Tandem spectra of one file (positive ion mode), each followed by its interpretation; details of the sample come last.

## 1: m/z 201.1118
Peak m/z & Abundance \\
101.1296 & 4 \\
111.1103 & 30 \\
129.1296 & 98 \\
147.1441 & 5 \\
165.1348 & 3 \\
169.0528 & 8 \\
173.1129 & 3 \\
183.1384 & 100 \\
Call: Ion formula probably C10H17O4+. A better scan would help confirm this. Some main peaks are unassigned, so the spectrum may be mixed. RT = 377 s

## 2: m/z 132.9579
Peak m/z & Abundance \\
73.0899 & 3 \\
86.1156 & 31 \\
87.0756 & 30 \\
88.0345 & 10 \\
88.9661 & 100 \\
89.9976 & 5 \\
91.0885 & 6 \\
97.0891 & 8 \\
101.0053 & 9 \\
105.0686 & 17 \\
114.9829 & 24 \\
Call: Reads as inorganic or metal-containing ion. A better scan would help confirm this. Estimated probability 0.77. RT = 381 s

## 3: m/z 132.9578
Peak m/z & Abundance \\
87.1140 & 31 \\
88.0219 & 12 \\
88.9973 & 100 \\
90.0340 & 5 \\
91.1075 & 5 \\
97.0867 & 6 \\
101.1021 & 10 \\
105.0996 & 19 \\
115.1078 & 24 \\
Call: Reads as inorganic or metal-containing ion. A better scan would help confirm this. Estimated probability 0.67. RT = 382 s

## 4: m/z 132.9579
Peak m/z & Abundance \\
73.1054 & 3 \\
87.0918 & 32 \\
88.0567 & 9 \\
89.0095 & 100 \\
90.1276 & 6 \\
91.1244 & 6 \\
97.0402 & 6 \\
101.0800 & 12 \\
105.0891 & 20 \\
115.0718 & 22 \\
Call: Reads as inorganic or metal-containing ion. A better scan would help confirm this. Estimated probability 0.67. RT = 379 s

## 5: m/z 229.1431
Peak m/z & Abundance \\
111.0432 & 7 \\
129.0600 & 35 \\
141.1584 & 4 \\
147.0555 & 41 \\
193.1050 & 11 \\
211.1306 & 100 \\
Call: Ion formula probably C12H21O4+. A better scan would help confirm this. RT = 378 s

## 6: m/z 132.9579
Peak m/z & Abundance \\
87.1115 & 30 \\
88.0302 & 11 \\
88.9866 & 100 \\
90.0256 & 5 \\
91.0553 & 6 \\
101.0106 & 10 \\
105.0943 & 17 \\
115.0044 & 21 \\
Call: Reads as inorganic or metal-containing ion. A better scan would help confirm this. Estimated probability 0.69. RT = 383 s

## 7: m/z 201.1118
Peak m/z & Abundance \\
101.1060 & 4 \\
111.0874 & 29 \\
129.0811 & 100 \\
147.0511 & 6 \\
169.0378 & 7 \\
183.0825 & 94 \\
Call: Ion formula probably C10H17O4+. A better scan would help confirm this. Some main peaks are unassigned, so the spectrum may be mixed. RT = 379 s

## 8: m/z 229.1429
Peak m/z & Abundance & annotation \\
111.0882 & 7 &  \\
129.0894 & 35 &  \\
141.0872 & 4 &  \\
142.1118 & 4 &  \\
147.0990 & 44 &  \\
193.1156 & 13 &  \\
211.1318 & 100 & C12H19O3+ (H2O lost) \\
Call: Ion formula probably C12H21O4+. A better scan would help confirm this. Estimated probability 0.67. RT = 379 s

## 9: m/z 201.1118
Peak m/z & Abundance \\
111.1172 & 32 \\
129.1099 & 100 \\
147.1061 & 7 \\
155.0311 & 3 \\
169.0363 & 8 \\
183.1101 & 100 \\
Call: Ion formula probably C10H17O4+. A better scan would help confirm this. Some main peaks are unassigned, so the spectrum may be mixed. RT = 381 s

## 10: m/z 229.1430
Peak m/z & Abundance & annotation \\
83.1191 & 4 &  \\
111.1193 & 6 &  \\
129.1215 & 35 &  \\
141.1054 & 4 &  \\
142.1397 & 3 &  \\
147.0724 & 41 &  \\
193.1175 & 12 &  \\
211.1323 & 100 & C12H19O3+ (H2O lost) \\
Call: Ion formula probably C12H21O4+. Estimated probability 0.79. RT = 383 s

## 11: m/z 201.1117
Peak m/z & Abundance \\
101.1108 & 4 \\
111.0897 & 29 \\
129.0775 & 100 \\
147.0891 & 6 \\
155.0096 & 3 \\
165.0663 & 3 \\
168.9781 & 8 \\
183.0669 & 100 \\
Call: Ion formula probably C10H17O4+. A better scan would help confirm this. Some main peaks are unassigned, so the spectrum may be mixed. RT = 382 s

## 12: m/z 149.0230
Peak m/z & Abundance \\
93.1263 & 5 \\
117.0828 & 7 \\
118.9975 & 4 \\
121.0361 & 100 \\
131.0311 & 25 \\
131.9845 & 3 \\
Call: Ion formula probably C8H5O3+. A better scan would help confirm this. Some main peaks are unassigned, so the spectrum may be mixed. RT = 381 s

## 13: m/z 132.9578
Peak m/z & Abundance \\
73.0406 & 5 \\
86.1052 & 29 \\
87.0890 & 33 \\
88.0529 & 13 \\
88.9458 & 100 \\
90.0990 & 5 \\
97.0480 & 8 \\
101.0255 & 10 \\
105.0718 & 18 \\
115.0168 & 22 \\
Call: Reads as inorganic or metal-containing ion. A better scan would help confirm this. Estimated probability 0.67. RT = 380 s

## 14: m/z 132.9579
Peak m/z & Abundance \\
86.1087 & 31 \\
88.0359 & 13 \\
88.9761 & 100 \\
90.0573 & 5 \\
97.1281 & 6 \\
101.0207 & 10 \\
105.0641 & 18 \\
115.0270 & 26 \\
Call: Reads as inorganic or metal-containing ion. A better scan would help confirm this. Estimated probability 0.73. RT = 378 s

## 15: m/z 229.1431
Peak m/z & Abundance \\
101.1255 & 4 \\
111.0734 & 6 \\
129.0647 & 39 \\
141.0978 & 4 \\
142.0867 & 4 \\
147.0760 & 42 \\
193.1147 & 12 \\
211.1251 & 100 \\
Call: Ion C12H21O4+, likely [M+H]+ of C12H20O4; structure open. Some main peaks are unassigned, so the spectrum may be mixed. RT = 380 s

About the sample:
Organism or sample type: Homo sapiens
Instrument: LTQ Orbitrap Velos (Thermo Scientific)
Preparation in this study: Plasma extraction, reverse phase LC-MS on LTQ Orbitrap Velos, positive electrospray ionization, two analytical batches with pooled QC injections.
Material: maternal plasma
Title: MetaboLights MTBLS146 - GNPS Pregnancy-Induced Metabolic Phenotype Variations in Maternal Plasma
Tags: Homo sapiens
